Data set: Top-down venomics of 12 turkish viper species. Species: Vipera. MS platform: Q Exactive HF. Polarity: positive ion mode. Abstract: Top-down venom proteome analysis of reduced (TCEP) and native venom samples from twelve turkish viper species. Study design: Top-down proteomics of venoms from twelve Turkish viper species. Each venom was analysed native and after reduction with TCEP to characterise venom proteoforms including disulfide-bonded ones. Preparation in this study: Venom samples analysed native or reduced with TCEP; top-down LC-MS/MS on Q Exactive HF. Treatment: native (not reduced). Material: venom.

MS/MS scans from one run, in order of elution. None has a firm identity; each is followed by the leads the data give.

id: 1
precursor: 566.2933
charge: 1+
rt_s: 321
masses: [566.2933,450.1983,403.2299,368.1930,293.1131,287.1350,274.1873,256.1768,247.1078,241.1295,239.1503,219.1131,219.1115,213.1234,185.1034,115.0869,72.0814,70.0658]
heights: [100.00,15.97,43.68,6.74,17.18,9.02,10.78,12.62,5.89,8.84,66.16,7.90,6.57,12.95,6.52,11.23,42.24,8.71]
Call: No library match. No formula scored well. Small ions: 115.0869 C5H11N2O+.

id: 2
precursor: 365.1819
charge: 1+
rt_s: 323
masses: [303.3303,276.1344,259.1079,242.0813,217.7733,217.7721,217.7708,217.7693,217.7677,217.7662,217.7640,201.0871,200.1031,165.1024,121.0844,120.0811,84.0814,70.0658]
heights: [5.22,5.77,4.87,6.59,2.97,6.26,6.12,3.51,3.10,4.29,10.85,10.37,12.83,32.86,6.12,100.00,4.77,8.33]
ion: [null,"C14H18N3O3+ (loss of C3H7NO2)","C14H15N2O3+","C14H12NO3+",null,null,null,null,null,null,null,"C8H13N2O4+","C8H14N3O3+","C9H13N2O+",null,"C8H10N+","C5H10N+","C4H8N+"]
Call: [M+H]+ of C17H24N4O5; a weak lead is Phe-Gln-Ala, CC(NC(=O)C(CCC(N)=O)NC(=O)C(N)Cc1ccccc1)C(=O)O or something close to it. Estimated probability 0.67.
Chance of each structure for C17H24N4O5 [M+H]+: Phe-Gln-Ala, CC(NC(=O)C(CCC(N)=O)NC(=O)C(N)Cc1ccccc1)C(=O)O 0.67; other 0.33

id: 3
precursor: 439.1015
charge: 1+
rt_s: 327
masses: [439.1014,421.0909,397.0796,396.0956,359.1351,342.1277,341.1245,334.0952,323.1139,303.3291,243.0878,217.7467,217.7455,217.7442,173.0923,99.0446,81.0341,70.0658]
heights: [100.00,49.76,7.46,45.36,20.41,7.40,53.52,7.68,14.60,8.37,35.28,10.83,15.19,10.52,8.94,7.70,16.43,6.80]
ion: ["C17H20N4O8P+ (precursor)","C17H18N4O7P+ (loss of H2O)","C16H18N2O8P+ (loss of CH2N2)","C16H19N3O7P+ (loss of HNCO)","C17H19N4O5+ (loss of HPO3)",null,"C17H17N4O4+ (loss of H3PO4)","C15H17N3O4P+",null,null,"C12H11N4O2+",null,null,null,"C7H13N2O3+","C5H7O2+","C5H5O+","C4H8N+"]
Call: Likely formula C17H19N4O8P ([M+H]+, ion C17H20N4O8P+). Estimated probability 0.85.
Chance of each structure for C17H19N4O8P [M+H]+: Cc1cc2nc3c(O)nc(=O)nc-3n(CC(O)C(O)C3COP(=O)(O)O3)c2cc1C 0.14; other 0.86

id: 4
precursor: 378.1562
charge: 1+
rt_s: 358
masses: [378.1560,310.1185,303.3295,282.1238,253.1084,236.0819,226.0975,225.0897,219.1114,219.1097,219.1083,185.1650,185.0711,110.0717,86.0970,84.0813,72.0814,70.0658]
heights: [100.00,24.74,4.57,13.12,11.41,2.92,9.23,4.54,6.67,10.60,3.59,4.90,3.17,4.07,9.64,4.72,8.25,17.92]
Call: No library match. No formula scored well. Small ions: 110.0717 C5H8N3+, 86.0970 C5H12N+, 84.0813 C5H10N+.

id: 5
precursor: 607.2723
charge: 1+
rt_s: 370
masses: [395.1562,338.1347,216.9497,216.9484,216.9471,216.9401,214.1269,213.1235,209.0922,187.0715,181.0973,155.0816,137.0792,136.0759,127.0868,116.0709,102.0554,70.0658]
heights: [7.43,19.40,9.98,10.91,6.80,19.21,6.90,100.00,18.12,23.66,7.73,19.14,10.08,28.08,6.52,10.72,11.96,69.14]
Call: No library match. No formula scored well. Small ions: 155.0816 C7H11N2O2+, 136.0759 C8H10NO+, 127.0868 C6H11N2O+, 116.0709 C5H10NO2+, 102.0554 C4H8NO2+.

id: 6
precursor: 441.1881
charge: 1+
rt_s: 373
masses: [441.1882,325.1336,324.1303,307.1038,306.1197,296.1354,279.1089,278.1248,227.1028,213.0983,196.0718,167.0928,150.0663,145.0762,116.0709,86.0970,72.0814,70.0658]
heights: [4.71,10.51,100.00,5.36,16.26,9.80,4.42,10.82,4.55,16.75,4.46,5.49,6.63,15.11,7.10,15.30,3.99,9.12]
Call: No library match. Tentative formulas, best first: C21H25N6O5+, score 0.33. Small ions: 167.0928 C7H11N4O+, 145.0762 C9H9N2+, 116.0709 C5H10NO2+, 86.0970 C5H12N+.

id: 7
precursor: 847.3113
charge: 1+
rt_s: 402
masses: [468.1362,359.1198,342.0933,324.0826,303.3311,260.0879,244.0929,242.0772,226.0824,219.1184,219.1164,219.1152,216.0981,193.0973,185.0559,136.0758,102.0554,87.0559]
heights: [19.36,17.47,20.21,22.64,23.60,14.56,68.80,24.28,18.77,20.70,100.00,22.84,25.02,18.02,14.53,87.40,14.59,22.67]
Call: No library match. No formula scored well. Small ions: 136.0758 C8H10NO+, 102.0554 C4H8NO2+, 87.0559 C3H7N2O+.

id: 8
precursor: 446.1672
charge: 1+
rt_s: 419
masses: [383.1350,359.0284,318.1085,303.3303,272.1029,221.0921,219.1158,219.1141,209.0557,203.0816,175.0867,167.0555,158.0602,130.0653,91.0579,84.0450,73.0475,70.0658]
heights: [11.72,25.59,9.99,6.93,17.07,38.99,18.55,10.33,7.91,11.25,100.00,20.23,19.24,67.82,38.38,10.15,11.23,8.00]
ion: ["C19H19N4O5+ (loss of CH5NO2)",null,"C15H16N3O5+",null,"C14H14N3O3+","C11H13N2O3+",null,"C12H15N2O2+","C9H9N2O4+","C11H11N2O2+","C10H11N2O+","C5H11O6+","C10H8NO+","C9H8N+",null,"C4H6NO+",null,"C4H8N+"]
Call: Likely formula C20H23N5O7 ([M+H]+, ion C20H24N5O7+). Estimated probability 0.77.
Chance of each structure for C20H23N5O7 [M+H]+: NC(=O)CC(NC(=O)C1CCC(=O)N1)C(=O)NC(Cc1c[nH]c2ccc(O)cc12)C(=O)O (in silico) 0.10; other 0.90
